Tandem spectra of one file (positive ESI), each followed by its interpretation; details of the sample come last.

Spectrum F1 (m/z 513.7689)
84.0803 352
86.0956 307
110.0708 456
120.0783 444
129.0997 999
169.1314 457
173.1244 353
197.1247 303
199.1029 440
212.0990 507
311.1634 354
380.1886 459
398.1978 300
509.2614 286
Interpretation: Small ions: 86.0956 C5H12N+, 84.0803 C5H10N+. No formula scored well. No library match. It comes off at 3.7 min.

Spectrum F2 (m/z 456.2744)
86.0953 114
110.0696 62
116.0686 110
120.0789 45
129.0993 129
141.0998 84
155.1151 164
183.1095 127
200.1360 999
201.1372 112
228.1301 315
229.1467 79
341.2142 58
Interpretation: Ion formula probably C20H42NO10+. A better scan would help confirm this. Much of the strong signal is not assigned to this ion. It comes off at 3.7 min.

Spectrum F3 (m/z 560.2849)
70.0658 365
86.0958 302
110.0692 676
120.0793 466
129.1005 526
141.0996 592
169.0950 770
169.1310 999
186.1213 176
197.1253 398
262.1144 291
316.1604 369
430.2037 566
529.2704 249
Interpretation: Small ions: 86.0958 C5H12N+, 70.0658 C4H8N+. No formula scored well. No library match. It comes off at 3.7 min.

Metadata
Source given for the study: food metagenome
Instrument: maXis
Preparation in this study: Standard ethanol extraction; C18 reversed-phase UHPLC; Bruker maXis Impact Q-TOF, positive polarity data-dependent MS/MS.
Sample: method: C18 RP-UHPLC, positive polarity, Bruker maXis Impact; extract: ethanol; material: spiced, cooked chicken in chicken biryani
Study: GFOP - Food - Plate5 meat
Keywords: Global FoodOmics, food, metabolome, meat, raw, microbiome
